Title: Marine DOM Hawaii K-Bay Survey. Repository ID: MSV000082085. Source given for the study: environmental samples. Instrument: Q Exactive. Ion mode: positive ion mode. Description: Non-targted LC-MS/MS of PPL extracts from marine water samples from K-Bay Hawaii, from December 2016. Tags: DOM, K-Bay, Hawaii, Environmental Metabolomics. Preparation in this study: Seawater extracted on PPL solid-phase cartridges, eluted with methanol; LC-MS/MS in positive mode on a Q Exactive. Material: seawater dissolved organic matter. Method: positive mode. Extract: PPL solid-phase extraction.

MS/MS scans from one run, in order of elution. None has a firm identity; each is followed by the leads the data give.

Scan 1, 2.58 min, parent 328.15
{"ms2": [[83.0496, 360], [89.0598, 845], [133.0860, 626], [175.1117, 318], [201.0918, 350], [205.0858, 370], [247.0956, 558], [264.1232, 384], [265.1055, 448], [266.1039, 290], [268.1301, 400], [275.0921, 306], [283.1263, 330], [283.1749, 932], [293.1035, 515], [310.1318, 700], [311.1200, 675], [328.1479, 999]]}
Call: Low-mass fragments fit 89.0598 C4H9O2+, 83.0496 C5H7O+.

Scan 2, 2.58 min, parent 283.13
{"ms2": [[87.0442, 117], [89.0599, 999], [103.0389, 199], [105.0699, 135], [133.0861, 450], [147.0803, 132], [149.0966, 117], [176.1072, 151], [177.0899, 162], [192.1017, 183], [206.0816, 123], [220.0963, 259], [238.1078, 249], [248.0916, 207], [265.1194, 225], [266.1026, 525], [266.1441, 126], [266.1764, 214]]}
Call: Low-mass fragments fit 149.0966 C10H13O+, 105.0699 C8H9+, 103.0389 C4H7O3+, 89.0599 C4H9O2+, 87.0442 C4H7O2+.

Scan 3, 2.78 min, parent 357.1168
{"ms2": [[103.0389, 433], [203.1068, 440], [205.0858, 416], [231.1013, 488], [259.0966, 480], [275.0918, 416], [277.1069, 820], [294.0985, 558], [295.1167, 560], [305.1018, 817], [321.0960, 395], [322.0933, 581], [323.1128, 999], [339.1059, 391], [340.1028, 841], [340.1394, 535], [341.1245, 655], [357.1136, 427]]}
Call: Probably not a sample metabolite as such: calcium adduct ion, CaC13H23N3O6+.

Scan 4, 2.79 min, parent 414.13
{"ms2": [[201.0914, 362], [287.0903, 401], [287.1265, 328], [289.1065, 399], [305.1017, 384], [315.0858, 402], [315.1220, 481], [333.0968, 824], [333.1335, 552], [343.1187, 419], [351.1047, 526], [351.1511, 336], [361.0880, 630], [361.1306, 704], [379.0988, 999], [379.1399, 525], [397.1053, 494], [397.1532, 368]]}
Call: No confident match or formula.

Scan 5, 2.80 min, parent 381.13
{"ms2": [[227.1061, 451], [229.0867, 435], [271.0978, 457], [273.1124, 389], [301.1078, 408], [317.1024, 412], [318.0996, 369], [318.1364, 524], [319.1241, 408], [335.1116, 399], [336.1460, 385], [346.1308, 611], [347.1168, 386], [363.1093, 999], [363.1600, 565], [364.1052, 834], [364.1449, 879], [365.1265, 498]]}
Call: Unassigned.

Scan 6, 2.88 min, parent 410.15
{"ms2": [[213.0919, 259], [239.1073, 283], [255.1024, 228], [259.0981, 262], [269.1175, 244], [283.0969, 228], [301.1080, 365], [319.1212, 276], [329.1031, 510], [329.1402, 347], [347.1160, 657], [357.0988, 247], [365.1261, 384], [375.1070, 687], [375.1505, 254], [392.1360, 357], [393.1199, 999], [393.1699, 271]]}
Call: Likely metal adduct ion.

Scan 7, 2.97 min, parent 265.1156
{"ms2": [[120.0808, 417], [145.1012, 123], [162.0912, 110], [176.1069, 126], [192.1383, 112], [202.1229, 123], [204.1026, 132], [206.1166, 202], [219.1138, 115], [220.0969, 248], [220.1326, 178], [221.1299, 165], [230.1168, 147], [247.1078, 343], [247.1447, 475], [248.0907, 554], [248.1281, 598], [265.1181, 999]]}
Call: Low-mass fragments fit 120.0808 C8H10N+.

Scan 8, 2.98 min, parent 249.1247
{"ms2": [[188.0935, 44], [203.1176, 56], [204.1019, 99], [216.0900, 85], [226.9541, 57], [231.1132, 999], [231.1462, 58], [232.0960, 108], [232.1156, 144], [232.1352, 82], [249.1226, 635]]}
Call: No annotation.

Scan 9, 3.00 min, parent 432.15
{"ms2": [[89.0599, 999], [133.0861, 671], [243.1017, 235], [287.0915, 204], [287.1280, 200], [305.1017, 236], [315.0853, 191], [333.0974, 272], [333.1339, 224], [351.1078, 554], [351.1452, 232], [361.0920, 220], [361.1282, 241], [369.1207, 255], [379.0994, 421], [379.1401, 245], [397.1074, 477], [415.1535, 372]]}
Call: Low-mass fragments fit 89.0599 C4H9O2+.

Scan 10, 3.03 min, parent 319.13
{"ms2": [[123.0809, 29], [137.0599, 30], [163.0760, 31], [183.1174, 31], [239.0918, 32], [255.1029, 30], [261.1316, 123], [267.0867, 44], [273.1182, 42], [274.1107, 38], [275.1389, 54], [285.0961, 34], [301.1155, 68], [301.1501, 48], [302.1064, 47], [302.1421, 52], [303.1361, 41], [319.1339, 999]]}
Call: Low-mass fragments fit 123.0809 C8H11O+.

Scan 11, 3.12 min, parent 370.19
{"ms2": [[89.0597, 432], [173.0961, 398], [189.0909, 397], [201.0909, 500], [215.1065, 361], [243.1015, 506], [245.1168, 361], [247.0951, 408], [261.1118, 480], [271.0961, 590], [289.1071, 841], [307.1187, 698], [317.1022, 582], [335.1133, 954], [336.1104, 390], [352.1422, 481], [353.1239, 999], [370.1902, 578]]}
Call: Likely metal adduct ion.

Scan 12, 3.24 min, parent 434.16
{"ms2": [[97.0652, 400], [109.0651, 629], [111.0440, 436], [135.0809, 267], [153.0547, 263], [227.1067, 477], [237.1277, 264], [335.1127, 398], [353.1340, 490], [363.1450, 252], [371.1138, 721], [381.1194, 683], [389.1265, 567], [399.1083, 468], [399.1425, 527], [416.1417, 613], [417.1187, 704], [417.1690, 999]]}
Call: Low-mass fragments fit 135.0809 C9H11O+, 109.0651 C7H9O+, 97.0652 C6H9O+.

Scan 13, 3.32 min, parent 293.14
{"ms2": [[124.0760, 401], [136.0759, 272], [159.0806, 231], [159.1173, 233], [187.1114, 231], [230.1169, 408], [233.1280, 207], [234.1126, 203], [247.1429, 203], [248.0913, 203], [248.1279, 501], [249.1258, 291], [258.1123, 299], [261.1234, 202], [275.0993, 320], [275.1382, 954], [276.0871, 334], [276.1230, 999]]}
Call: Probably not a sample metabolite as such: calcium adduct ion, CaC13H23N3O2+.

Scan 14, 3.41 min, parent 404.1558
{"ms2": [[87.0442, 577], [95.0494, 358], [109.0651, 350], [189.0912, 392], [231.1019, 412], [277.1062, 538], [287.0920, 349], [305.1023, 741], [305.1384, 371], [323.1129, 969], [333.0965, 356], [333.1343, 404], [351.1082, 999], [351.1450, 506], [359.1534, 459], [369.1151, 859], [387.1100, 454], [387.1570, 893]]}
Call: Low-mass fragments fit 109.0651 C7H9O+, 95.0494 C6H7O+, 87.0442 C4H7O2+.

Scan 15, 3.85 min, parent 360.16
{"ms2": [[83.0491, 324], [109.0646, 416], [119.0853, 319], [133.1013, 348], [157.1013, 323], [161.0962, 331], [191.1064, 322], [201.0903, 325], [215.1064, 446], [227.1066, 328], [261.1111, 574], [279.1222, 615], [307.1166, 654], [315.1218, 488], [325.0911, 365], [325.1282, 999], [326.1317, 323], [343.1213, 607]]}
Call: Low-mass fragments fit 157.1013 C12H13+, 133.1013 C10H13+, 119.0853 C9H11+.

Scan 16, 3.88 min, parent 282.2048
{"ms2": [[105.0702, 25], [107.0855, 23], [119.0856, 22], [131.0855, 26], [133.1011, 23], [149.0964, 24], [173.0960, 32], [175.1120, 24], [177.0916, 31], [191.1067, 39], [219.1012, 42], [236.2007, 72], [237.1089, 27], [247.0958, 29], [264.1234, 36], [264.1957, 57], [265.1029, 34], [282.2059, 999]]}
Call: Low-mass fragments fit 149.0964 C10H13O+, 133.1011 C10H13+, 119.0856 C9H11+, 107.0855 C8H11+, 105.0702 C8H9+.

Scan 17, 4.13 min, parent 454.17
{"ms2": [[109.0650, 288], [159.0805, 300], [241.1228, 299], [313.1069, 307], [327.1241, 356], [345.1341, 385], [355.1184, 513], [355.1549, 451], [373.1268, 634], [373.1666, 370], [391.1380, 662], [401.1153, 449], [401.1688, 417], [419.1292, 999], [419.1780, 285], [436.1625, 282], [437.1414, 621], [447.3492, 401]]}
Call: No confident match or formula.

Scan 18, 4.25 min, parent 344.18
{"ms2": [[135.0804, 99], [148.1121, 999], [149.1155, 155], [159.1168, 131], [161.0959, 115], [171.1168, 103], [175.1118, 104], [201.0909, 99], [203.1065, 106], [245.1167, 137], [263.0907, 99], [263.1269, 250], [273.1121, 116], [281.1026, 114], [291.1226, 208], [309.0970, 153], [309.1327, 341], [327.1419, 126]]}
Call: Low-mass fragments fit 171.1168 C13H15+, 159.1168 C12H15+, 148.1121 C10H14N+.

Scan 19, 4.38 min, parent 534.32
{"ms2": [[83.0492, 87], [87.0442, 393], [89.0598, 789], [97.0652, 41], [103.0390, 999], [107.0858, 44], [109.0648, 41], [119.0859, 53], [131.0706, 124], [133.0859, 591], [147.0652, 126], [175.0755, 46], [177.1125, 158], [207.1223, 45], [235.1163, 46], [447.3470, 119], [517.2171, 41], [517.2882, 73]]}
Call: Low-mass fragments fit 131.0706 C6H11O3+, 119.0859 C9H11+, 103.0390 C4H7O3+, 89.0598 C4H9O2+, 87.0442 C4H7O2+.

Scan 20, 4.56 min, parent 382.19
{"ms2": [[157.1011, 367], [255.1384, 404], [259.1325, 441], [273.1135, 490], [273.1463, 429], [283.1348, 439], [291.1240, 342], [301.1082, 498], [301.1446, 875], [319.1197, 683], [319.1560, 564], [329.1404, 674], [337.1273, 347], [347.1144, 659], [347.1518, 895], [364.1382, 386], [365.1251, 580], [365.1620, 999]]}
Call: Low-mass fragments fit 157.1011 C12H13+.

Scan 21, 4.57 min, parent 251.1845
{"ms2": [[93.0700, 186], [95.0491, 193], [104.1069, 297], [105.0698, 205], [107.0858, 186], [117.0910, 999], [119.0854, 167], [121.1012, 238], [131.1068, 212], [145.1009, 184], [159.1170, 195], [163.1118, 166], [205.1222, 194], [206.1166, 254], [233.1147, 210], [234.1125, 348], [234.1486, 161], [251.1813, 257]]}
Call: Low-mass fragments fit 121.1012 C9H13+, 119.0854 C9H11+, 107.0858 C8H11+, 105.0698 C8H9+, 104.1069 C5H14NO+, 93.0700 C7H9+.

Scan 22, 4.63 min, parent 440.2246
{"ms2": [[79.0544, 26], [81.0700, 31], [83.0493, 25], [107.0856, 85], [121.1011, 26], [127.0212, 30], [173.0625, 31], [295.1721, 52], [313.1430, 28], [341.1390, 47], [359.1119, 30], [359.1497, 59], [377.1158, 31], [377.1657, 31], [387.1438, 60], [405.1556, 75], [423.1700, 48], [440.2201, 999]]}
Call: Low-mass fragments fit 121.1011 C9H13+, 107.0856 C8H11+, 81.0700 C6H9+, 79.0544 C6H7+.

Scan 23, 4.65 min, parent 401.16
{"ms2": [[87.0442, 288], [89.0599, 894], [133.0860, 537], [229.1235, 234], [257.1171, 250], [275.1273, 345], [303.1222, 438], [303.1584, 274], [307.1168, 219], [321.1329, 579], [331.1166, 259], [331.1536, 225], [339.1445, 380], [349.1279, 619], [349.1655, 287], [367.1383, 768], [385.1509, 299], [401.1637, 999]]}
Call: Low-mass fragments fit 89.0599 C4H9O2+, 87.0442 C4H7O2+.

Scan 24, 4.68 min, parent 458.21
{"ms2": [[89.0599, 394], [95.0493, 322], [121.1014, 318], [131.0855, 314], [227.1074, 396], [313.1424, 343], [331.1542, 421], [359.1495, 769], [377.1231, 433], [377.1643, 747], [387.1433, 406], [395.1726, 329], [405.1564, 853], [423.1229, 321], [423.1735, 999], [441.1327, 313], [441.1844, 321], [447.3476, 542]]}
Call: Low-mass fragments fit 131.0855 C10H11+, 121.1014 C9H13+, 89.0599 C4H9O2+.

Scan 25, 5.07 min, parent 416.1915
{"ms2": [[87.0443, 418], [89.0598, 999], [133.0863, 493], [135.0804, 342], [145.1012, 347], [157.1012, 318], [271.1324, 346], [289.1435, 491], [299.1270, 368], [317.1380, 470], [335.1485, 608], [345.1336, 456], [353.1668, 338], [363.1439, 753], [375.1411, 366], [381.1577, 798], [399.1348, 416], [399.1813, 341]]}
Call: Low-mass fragments fit 157.1012 C12H13+, 145.1012 C11H13+, 133.0863 C6H13O3+, 89.0598 C4H9O2+, 87.0443 C4H7O2+.
